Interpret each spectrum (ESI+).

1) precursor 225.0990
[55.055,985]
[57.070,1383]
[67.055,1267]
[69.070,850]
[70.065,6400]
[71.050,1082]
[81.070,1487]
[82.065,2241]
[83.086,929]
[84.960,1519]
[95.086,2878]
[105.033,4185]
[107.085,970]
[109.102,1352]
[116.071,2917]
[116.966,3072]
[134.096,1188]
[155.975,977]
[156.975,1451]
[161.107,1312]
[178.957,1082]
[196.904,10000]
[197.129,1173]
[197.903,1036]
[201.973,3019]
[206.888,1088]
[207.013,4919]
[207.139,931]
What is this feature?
Low-mass fragments fit 116.071 C5H10NO2+, 109.102 C8H13+, 95.086 C7H11+, 83.086 C6H11+, 82.065 C5H8N+, 81.070 C6H9+, 70.065 C4H8N+, 69.070 C5H9+, 67.055 C5H7+, 57.070 C4H9+, 55.055 C4H7+. No formula scored well. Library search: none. Retention time: 132 s.

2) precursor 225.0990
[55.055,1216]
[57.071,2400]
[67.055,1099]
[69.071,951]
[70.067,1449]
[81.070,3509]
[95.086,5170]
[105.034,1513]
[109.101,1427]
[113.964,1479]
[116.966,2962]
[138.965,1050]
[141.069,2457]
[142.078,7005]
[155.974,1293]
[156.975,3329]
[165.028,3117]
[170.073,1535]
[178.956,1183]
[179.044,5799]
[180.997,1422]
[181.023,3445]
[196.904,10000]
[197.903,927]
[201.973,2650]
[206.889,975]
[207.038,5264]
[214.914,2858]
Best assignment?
Low-mass fragments fit 109.101 C8H13+, 95.086 C7H11+, 81.070 C6H9+, 69.071 C5H9+, 67.055 C5H7+, 57.071 C4H9+, 55.055 C4H7+. No formula scored well. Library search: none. Retention time: 52 s.

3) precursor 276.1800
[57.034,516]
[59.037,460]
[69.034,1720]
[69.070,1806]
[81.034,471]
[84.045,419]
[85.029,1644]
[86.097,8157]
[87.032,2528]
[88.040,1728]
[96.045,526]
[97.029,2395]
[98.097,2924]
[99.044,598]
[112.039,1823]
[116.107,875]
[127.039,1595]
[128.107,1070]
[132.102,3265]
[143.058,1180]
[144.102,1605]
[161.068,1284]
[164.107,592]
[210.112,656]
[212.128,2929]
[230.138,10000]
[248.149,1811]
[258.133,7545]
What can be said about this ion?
Reads as inorganic or metal-containing ion. A better scan would help confirm this. Retention time: 27 s.

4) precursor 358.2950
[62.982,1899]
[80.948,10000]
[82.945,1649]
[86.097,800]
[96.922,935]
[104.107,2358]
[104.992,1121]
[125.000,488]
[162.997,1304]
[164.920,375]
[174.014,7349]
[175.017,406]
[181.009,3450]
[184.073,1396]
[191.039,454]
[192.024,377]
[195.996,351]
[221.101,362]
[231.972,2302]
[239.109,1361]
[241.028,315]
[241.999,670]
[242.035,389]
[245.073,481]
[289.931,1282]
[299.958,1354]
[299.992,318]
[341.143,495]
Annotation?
Low-mass fragments fit 104.107 C5H14NO+, 86.097 C5H12N+. No formula scored well. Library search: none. Retention time: 18 s.

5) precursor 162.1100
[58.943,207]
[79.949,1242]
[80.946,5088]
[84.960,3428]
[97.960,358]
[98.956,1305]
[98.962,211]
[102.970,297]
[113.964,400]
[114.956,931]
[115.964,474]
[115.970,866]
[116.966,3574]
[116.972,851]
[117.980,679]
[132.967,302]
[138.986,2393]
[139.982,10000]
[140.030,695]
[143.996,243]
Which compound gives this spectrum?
Reads as inorganic or metal-containing ion. Retention time: 12 s.

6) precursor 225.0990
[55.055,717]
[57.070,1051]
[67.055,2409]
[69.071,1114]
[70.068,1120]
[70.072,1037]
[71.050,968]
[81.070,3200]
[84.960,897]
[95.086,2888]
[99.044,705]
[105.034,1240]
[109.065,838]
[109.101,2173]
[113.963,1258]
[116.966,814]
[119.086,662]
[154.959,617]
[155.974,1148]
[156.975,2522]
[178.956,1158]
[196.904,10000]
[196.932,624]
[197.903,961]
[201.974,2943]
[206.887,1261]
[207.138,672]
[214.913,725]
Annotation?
Low-mass fragments fit 109.101 C8H13+, 95.086 C7H11+, 81.070 C6H9+, 69.071 C5H9+, 67.055 C5H7+, 57.070 C4H9+, 55.055 C4H7+. No formula scored well. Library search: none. Retention time: 111 s.

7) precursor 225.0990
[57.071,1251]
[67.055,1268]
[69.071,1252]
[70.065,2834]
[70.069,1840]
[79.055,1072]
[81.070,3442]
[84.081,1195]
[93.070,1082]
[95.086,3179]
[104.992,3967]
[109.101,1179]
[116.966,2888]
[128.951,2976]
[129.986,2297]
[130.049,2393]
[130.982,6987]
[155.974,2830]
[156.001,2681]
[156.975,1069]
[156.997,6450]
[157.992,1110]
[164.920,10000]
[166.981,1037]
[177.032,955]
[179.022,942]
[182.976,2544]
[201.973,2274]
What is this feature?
Reads as inorganic or metal-containing ion. A better scan would help confirm this. Retention time: 30 s.

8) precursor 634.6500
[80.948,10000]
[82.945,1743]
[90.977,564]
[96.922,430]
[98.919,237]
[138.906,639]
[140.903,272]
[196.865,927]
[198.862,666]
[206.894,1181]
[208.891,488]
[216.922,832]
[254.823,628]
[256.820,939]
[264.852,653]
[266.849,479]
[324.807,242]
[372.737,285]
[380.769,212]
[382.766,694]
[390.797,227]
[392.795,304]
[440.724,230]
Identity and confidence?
Reads as inorganic or metal-containing ion. Retention time: 16 s.

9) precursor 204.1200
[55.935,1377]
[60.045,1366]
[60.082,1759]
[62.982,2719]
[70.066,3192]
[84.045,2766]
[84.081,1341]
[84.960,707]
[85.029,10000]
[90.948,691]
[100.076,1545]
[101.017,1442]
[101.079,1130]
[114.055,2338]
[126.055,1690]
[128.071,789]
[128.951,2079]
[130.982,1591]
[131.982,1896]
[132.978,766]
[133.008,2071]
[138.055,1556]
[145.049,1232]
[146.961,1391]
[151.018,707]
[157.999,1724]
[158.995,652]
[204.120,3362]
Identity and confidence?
Reads as inorganic or metal-containing ion. A better scan would help confirm this. Retention time: 25 s.

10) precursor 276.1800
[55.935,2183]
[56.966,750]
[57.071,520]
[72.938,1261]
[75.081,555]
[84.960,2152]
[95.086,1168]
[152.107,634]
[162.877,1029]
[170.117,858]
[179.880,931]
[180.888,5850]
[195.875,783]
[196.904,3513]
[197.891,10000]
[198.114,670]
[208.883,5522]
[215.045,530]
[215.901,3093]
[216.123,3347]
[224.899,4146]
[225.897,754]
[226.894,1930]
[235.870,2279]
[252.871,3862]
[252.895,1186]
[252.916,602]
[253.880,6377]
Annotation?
Reads as inorganic or metal-containing ion. A better scan would help confirm this. Retention time: 95 s.

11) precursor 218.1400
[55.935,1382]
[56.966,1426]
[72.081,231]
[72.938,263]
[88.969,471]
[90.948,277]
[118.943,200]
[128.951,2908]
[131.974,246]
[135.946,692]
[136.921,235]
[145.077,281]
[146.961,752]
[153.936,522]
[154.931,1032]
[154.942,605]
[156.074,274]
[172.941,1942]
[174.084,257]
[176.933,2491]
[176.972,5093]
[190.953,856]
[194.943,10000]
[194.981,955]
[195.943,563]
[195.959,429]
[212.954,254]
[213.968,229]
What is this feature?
Best ion formula, uncertain: C10H20NO4+. A better scan would help confirm this. Some main peaks are unassigned, so the spectrum may be mixed. Retention time: 37 s.

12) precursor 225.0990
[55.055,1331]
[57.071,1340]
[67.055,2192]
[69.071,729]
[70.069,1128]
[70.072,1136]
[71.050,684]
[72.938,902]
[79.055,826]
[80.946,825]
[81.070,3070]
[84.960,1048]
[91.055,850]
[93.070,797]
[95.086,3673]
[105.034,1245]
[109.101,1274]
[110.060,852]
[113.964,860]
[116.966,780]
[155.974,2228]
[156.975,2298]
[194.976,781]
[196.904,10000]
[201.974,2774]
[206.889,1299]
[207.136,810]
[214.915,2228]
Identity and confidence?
Low-mass fragments fit 109.101 C8H13+, 95.086 C7H11+, 93.070 C7H9+, 91.055 C7H7+, 81.070 C6H9+, 79.055 C6H7+, 69.071 C5H9+, 67.055 C5H7+, 57.071 C4H9+, 55.055 C4H7+. No formula scored well. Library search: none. Retention time: 89 s.

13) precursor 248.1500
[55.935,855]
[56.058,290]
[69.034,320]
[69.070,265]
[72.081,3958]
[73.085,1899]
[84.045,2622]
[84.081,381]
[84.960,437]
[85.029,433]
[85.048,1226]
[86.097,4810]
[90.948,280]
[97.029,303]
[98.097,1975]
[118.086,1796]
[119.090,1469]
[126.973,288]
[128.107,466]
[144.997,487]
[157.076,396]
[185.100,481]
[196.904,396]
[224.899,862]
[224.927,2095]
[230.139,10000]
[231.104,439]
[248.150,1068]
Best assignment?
Best ion formula, uncertain: C11H22NO5+. A better scan would help confirm this. Retention time: 34 s.
Assigned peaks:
  72.081: C4H10N+
  84.045: C4H6NO+
  85.029: C4H5O2+
  86.097: C5H12N+
  98.097: C6H12N+
  118.086: C5H12NO2+
  128.107: C7H14NO+
  230.139: C11H20NO4+ (loss of H2O)
  248.150: C11H22NO5+ precursor

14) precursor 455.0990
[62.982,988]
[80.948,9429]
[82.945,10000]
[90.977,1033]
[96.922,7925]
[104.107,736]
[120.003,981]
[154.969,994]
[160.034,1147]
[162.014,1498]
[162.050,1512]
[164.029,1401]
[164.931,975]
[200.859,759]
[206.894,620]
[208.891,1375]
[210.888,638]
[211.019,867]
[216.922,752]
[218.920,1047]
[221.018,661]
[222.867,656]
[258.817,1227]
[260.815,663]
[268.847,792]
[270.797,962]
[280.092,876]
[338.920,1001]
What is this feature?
Reads as inorganic or metal-containing ion. Retention time: 17 s.

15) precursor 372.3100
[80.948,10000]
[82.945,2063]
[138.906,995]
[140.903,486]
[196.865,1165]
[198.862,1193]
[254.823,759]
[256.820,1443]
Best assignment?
Best ion formula, uncertain: C21H42NO4+. A better scan would help confirm this. Some main peaks are unassigned, so the spectrum may be mixed. Retention time: 18 s.

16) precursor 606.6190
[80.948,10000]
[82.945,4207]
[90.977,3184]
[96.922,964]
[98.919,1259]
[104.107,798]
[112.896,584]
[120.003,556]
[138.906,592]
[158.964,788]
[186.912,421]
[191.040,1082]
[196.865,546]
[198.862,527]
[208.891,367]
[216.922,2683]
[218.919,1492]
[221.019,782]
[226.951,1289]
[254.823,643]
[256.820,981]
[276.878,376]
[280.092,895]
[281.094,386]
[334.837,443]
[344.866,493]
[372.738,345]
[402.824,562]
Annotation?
Reads as inorganic or metal-containing ion. Retention time: 16 s.

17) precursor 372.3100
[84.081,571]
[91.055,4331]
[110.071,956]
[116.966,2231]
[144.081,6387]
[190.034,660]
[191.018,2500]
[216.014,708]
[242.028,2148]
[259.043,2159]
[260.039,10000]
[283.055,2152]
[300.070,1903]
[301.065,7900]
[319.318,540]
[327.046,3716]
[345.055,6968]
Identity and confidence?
Low-mass fragments fit 91.055 C7H7+, 84.081 C5H10N+. No formula scored well. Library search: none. Retention time: 146 s.

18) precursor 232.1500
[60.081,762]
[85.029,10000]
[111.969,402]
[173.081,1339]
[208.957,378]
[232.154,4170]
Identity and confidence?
Low-mass fragments fit 60.081 C3H10N+. No formula scored well. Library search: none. Retention time: 50 s.

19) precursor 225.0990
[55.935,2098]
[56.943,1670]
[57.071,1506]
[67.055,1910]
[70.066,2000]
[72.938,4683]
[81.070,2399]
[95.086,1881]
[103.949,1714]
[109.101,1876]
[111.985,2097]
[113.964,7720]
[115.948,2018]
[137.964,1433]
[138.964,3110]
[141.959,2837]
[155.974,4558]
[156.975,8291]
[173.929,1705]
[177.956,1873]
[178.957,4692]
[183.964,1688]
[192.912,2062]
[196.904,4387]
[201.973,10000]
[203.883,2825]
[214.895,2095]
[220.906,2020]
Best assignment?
Reads as inorganic or metal-containing ion. Retention time: 2 s.

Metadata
Instrument: Q Exactive
Preparation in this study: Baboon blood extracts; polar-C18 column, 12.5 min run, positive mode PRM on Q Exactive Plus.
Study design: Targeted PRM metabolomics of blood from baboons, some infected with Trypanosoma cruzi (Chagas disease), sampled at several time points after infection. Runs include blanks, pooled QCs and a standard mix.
Sample metadata: run type: pooled QC; method: polar-C18, positive PRM, Q Exactive Plus
Study: Massive UTEP BB Pos PRM 04192019
